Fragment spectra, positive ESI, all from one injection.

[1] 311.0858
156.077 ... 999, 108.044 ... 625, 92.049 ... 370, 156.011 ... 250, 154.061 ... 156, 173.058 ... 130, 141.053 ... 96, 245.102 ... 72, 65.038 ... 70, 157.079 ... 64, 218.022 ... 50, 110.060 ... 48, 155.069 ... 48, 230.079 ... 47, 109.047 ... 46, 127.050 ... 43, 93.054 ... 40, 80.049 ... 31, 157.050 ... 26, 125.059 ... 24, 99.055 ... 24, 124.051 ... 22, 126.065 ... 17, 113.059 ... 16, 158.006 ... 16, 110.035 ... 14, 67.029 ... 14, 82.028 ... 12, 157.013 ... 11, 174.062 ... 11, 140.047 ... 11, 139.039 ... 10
Tentatively Sulfadimethoxine, COc1cc(NS(=O)(=O)c2ccc(N)cc2)nc(OC)n1 (C12H14N4O4S, [M+H]+). This scan alone may not settle the call. Retention time: 233 s.
Candidates for C12H14N4O4S [M+H]+, with the chance of each: 66% Sulfadimethoxine, COc1cc(NS(=O)(=O)c2ccc(N)cc2)nc(OC)n1; 7% Sulfadoxine, COc1ncnc(NS(=O)(=O)c2ccc(N)cc2)c1OC; 5% sulphamoprine, COc1cc(OC)nc(NS(=O)(=O)c2ccc(N)cc2)n1; 22% none of these
Annotated peaks: 65.038 C5H5+; 92.049 C6H6N+; 108.044 C6H6NO+; 110.060 C6H8NO+; 127.050 C5H7N2O2+; 141.053 C7H9O3+; 154.061 C6H8N3O2+; 155.069 C8H11O3+; 156.011 C6H6NO2S+; 156.077 C6H10N3O2+; 218.022 C6H8N3O4S+ (C6H7N lost); 245.102 C12H13N4O2+ (H2O2S lost)

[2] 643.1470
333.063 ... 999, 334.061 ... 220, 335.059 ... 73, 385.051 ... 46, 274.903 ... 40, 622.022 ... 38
Tentative composition C27H31O18+. This scan alone may not settle the call. Retention time: 234 s.
Annotated peaks: 335.059 C12H15O11+; 385.051 C19H13O9+

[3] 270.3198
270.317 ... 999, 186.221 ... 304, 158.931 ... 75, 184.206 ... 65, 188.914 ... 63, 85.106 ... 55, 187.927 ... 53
Tentative composition C18H40N+. This scan alone may not settle the call. Retention time: 364 s.
Annotated peaks: 184.206 C12H26N+ (C6H14 lost); 186.221 C12H28N+ (C6H12 lost); 270.317 C18H40N+ precursor

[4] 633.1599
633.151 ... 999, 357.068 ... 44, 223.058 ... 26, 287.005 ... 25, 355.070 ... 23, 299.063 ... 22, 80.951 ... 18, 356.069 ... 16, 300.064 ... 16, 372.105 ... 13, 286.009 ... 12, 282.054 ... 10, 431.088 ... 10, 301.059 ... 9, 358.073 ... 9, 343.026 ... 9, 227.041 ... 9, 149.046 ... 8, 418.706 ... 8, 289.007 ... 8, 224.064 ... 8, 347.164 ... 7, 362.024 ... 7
Likely siloxane background ion. This scan alone may not settle the call. Retention time: 541 s.

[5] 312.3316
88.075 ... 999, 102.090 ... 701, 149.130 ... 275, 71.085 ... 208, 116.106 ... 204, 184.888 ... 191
Tentative composition C20H42NO+. Retention time: 549 s.
Candidates for C20H41NO [M+H]+, with the chance of each: 8% 4-hexadecylmorpholine, CCCCCCCCCCCCCCCCN1CCOCC1; 4% Icosanamide, CCCCCCCCCCCCCCCCCCCC(N)=O; 88% none of these
Annotated peaks: 71.085 C5H11+; 88.075 C4H10NO+; 102.090 C5H12NO+; 116.106 C6H14NO+

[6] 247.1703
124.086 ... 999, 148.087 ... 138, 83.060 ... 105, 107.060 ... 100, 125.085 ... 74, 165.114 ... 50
Tentative composition C12H19N6+. Retention time: 575 s.
Annotated peaks: 83.060 C4H7N2+; 107.060 C6H7N2+; 124.086 C6H10N3+; 148.087 C8H10N3+ (C4H9N3 lost); 165.114 C8H13N4+ (C4H6N2 lost)

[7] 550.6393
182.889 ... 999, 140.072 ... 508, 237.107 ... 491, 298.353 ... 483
Likely inorganic or metal-containing ion. This scan alone may not settle the call. Retention time: 576 s.

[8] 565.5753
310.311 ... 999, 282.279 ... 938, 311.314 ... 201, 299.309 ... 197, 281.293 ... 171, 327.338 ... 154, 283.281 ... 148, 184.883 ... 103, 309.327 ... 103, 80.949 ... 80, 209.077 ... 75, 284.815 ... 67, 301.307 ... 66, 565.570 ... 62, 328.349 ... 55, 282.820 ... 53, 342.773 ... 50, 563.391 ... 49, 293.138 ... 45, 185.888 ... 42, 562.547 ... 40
Likely N-[2-(hexadecanoylamino)ethyl]octadecanamide, CCCCCCCCCCCCCCCCCC(=O)NCCNC(=O)CCCCCCCCCCCCCCC or a close isomer (C36H72N2O2, [M+H]+). Retention time: 582 s.
Candidates for C36H72N2O2 [M+H]+, with the chance of each: 72% N-[2-(hexadecanoylamino)ethyl]octadecanamide, CCCCCCCCCCCCCCCCCC(=O)NCCNC(=O)CCCCCCCCCCCCCCC; 28% none of these
Annotated peaks: 281.293 C18H37N2+; 282.279 C18H36NO+; 301.307 C19H41O2+; 309.327 C20H41N2+; 310.311 C20H40NO+; 327.338 C20H43N2O+; 565.570 C36H73N2O2+ precursor

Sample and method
Acquired on: maXis
This injection: run type: blank
Title: IBD Severity Part 2 Human Samples
Keywords: Human, IBD, Fecal, Serum
MassIVE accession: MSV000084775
